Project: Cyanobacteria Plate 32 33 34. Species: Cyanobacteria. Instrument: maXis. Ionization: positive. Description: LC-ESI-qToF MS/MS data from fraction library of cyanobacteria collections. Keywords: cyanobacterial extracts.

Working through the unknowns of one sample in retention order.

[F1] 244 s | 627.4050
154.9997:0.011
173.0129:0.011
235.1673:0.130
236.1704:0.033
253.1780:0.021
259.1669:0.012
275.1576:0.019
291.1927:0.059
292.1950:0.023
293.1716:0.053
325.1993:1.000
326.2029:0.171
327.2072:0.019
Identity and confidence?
Ion formula probably C32H60NaO10+. Confidence 0.87.
Annotated peaks: 235.1673 C13H24NaO2+ | 291.1927 C16H28NaO3+ | 293.1716 C15H26NaO4+

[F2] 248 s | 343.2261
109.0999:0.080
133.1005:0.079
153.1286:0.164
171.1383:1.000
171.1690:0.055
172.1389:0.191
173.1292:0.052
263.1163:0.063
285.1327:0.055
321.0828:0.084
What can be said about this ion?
Fragments with one fitting formula: 133.1005 C10H13+. Ranked ion formulas (unconfirmed): C22H31O3+, score 0.19.

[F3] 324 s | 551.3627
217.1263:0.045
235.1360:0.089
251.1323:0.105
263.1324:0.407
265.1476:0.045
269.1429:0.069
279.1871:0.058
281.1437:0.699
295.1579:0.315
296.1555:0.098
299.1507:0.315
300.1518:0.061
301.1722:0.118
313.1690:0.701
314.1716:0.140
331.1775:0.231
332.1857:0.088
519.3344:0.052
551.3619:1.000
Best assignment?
Ranked ion formulas (unconfirmed): C28H57O6P2+, score 0.29.

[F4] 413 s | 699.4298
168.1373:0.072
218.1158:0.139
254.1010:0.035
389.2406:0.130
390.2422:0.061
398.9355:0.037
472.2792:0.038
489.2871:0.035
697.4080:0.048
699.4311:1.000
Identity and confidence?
Ranked ion formulas (unconfirmed): C43H54F3N4O+, score 0.30; C42H56FN4O4+, score 0.12.

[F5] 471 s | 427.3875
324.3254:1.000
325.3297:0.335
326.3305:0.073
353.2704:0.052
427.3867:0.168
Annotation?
[M+H]+ of C25H50N2O3; a weak lead is carboxymethyl-dimethyl-[3-(octadecanoylamino)propyl]azanium, CCCCCCCCCCCCCCCCCC(=O)NCCC[N+](C)(C)CC(=O)[O-] or something close to it. Confidence 0.52.
Annotated peaks: 324.3254 C21H42NO+ | 427.3867 C25H51N2O3+ (precursor)
Candidates for C25H50N2O3 [M+H]+, with the chance of each: carboxymethyl-dimethyl-[3-(octadecanoylamino)propyl]azanium, CCCCCCCCCCCCCCCCCC(=O)NCCC[N+](C)(C)CC(=O)[O-], p=0.40 | CC(C)CCCCCCCCCCCCCCC(=O)NCCC[N+](C)(C)CC(=O)[O-], p=0.06 | not listed, p=0.54

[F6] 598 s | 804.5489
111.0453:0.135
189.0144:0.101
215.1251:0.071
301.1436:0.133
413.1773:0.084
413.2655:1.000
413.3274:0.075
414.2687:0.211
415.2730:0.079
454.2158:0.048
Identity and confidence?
Ion formula probably C48H76NaO8+. What was isolated is the M+1 isotope of that ion. Confidence 0.75.

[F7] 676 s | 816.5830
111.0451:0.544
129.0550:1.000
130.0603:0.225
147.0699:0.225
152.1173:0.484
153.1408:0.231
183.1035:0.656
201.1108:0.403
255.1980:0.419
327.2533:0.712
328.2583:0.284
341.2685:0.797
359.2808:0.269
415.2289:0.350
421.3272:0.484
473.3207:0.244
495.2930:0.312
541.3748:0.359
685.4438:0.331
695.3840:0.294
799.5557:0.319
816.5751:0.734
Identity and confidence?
Neutral losses: NH3 to 799.5557. Fragments with one fitting formula: 129.0550 C6H9O3+, 111.0451 C6H7O2+.
